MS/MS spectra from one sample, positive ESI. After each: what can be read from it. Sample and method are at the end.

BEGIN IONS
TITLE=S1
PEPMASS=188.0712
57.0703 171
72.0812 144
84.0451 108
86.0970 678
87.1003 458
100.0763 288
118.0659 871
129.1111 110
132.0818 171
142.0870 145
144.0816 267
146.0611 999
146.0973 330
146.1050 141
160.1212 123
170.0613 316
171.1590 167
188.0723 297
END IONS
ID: Composition C11H10NO2+; not identified further. Collision energy 50.

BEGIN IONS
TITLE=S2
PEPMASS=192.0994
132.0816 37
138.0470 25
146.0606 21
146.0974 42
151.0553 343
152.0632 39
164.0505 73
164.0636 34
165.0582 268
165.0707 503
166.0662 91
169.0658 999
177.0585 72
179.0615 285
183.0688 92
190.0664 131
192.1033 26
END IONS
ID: No confident formula. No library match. Collision energy 60.

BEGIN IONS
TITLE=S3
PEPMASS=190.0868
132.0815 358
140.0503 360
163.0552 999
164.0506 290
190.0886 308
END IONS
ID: Tentative composition C11H12NO2+. Collision energy 60.

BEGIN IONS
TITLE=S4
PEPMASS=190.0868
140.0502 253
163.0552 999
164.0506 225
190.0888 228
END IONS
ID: Tentative composition C11H12NO2+. Collision energy 60.

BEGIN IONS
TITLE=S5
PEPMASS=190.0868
55.0545 492 C4H7+
56.0498 246 C3H6N+
79.0548 206 C6H7+
82.0656 235 C5H8N+
91.0547 253 C7H7+
105.0704 284 C8H9+
120.0897 248
132.0817 900 C9H10N+
140.0502 330 C10H6N+
146.0976 278 C10H12N+
147.0687 361 C9H9NO+•
162.0922 327 C10H12NO+
163.0550 999
164.0506 275
190.0879 498 precursor
END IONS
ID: Tentative composition C11H12NO2+. Collision energy 60.

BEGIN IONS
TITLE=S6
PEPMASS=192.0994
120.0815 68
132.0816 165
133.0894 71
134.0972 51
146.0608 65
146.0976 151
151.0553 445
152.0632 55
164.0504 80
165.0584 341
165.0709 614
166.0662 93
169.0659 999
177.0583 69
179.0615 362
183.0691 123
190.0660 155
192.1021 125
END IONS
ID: By mass alone: 120.0815 C8H10N+. No confident formula. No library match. Collision energy 60.

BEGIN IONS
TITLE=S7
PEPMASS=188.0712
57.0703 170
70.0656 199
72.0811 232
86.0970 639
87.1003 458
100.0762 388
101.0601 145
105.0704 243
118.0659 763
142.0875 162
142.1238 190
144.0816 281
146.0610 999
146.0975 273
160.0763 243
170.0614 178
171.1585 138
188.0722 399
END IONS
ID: Composition C11H10NO2+; not identified further. Collision energy 50.

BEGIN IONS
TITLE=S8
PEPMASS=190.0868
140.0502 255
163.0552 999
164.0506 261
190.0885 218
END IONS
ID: Tentative composition C11H12NO2+. Collision energy 60.

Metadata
Instrument: Thermo Orbitrap Exploris 480
Extract: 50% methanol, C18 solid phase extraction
Clinical group: healthy control
Material: feces
Sample metadata: condition: Control; chromatography: Reversed phase; CORTECS UPLC T3 (50 x 2.1mm, 1.6um); sample source: Fecal sample
Dataset: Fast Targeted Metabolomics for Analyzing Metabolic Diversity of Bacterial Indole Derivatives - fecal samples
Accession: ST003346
